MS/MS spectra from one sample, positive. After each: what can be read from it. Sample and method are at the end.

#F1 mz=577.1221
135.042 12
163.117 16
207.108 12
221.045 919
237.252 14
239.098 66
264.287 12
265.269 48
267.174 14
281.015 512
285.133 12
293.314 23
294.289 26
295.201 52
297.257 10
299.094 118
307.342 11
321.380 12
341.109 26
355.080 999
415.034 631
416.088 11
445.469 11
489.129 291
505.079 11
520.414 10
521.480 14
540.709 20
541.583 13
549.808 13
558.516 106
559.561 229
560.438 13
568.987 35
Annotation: Likely siloxane background ion. A better scan would help confirm this. (p = 0.93). It comes off at 58.9 min.

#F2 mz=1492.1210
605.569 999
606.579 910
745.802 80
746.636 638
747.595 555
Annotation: Ion formula probably C82H161N2O16P2+. Another ion of the same compound would help confirm this. Some main peaks are unassigned, so the spectrum may be mixed. It comes off at 58.9 min.

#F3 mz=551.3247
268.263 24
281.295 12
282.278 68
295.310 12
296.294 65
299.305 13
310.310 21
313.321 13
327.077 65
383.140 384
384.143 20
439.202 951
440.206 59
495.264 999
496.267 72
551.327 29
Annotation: Neutral losses: C4H8 to 495.264. Tentatively bis(2,4-ditert-butylphenyl) phenyl phosphate, CC(C)(C)c1ccc(OP(=O)(Oc2ccccc2)Oc2ccc(C(C)(C)C)cc2C(C)(C)C)c(C(C)(C)C)c1 (C34H47O4P, [M+H]+). Likely class: Organic phosphoric acids and derivatives. (p = 0.54). It comes off at 58.9 min.
Structure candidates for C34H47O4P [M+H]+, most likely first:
- 0.54 bis(2,4-ditert-butylphenyl) phenyl phosphate, CC(C)(C)c1ccc(OP(=O)(Oc2ccccc2)Oc2ccc(C(C)(C)C)cc2C(C)(C)C)c(C(C)(C)C)c1
- 0.46 not listed

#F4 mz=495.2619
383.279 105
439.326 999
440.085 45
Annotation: Composition C30H40O4P+; not identified further. A better scan would help confirm this. Some main peaks are unassigned, so the spectrum may be mixed. It comes off at 59.0 min.

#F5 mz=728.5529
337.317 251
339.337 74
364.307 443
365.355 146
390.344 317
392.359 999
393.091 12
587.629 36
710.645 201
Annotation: Ion formula probably C41H79NO7P+. A better scan would help confirm this. It comes off at 59.0 min.

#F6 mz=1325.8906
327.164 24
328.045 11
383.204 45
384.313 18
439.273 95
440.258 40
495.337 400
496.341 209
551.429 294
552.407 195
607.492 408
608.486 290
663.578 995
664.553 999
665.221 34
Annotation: Ion formula probably C84H127O8P2+. Another ion of the same compound would help confirm this. Some main peaks are unassigned, so the spectrum may be mixed. It comes off at 59.0 min.

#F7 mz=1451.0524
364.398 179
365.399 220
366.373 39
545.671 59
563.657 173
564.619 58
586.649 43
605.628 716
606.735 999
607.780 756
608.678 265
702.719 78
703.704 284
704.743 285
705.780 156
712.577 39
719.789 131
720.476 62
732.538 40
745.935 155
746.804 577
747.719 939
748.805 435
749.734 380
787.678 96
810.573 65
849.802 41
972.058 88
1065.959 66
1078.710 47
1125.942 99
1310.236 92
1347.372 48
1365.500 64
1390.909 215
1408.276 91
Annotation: Ion formula probably C79H154NO17P2+. A better scan would help confirm this. Some main peaks are unassigned, so the spectrum may be mixed. It comes off at 59.0 min.

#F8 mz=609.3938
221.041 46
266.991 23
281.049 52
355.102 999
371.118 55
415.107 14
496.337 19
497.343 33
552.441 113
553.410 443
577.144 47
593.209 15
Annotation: Ion formula probably C38H56O4P+. What was isolated is the M+2 isotope of that ion. It comes off at 59.0 min.

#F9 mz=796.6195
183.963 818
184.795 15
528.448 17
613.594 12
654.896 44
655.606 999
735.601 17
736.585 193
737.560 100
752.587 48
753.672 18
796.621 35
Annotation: Neutral losses: C2H8NO4P to 655.606. Ion formula probably C46H87NO7P+. A better scan would help confirm this. It comes off at 59.0 min.

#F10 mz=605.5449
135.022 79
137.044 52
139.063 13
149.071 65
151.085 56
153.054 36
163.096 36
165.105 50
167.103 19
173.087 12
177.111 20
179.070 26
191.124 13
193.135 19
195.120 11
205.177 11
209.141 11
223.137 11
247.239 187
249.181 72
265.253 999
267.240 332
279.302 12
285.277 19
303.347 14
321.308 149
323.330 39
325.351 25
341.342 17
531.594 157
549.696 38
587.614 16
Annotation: Composition C39H73O4+; not identified further. A better scan would help confirm this. It comes off at 59.1 min.

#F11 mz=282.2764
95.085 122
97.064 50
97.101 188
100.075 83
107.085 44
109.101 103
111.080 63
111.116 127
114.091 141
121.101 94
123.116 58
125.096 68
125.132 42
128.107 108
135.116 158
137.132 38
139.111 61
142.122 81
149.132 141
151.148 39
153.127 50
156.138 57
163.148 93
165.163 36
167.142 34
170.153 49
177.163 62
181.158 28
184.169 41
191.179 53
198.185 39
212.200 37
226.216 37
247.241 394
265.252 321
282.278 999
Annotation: Neutral losses: NH3 to 265.252, H2O + NH3 to 247.241. Peaks explained: 265.252 C18H33O+, 247.241 C18H31+, 149.132 C11H17+, 135.116 C10H15+, 114.091 C6H12NO+, 97.101 C7H13+. Tentatively the lipid FA 18:1 amide (C18H35NO, [M+H]+). (p = 0.61). It comes off at 59.1 min.

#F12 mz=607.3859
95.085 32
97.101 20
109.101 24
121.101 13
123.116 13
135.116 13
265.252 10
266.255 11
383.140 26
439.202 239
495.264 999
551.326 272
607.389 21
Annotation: Neutral losses: C4H8 to 551.326. C38H56O4P+; most likely C38H55O4P as [M+H]+. No structure assigned. Likely class: Organic phosphoric acids and derivatives. (p = 0.87). It comes off at 59.2 min.
Structure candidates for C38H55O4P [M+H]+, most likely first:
- 0.16 CC(C)(C)c1ccc(OP(=O)(Oc2ccc(C(C)(C)C)cc2C(C)(C)C)Oc2ccc(C(C)(C)C)cc2C(C)(C)C)cc1 (in silico)
- 0.04 (2-tert-butylphenyl) bis(2,4-ditert-butylphenyl) phosphate, CC(C)(C)c1ccc(OP(=O)(Oc2ccccc2C(C)(C)C)Oc2ccc(C(C)(C)C)cc2C(C)(C)C)c(C(C)(C)C)c1
- 0.80 not listed

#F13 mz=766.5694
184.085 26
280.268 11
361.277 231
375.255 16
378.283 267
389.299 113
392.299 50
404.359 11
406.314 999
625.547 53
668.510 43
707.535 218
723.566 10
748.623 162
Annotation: Composition C44H81NO7P+; not identified further. It comes off at 59.2 min.

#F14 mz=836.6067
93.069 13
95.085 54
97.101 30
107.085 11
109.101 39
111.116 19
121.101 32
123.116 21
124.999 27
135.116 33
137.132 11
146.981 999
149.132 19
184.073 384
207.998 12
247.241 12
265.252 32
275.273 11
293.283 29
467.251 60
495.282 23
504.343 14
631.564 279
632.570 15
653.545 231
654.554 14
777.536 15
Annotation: C46H88NNaO8P+; most likely C46H88NO8P as [M+Na]+. No structure assigned. Likely class: Glycerophospholipids. A better scan would help confirm this. (p = 0.74). It comes off at 59.3 min.

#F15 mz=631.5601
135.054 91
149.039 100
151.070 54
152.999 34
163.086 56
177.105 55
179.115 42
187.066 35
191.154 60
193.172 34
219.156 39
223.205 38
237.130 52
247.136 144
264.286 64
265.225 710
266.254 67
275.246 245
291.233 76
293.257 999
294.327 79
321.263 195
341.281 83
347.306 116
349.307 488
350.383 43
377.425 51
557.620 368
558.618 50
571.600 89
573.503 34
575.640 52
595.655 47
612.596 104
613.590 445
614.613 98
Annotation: Ion formula probably C41H75O4+. A better scan would help confirm this. It comes off at 59.4 min.

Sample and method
Organism or sample type: Homo sapiens
MS platform: LTQ Orbitrap Velos
Time: 12 hours
Method: lipidomics, positive mode
Material: Calu-3 2B4 cells
Treatment: MERS-CoV delta35 mutant infection
Data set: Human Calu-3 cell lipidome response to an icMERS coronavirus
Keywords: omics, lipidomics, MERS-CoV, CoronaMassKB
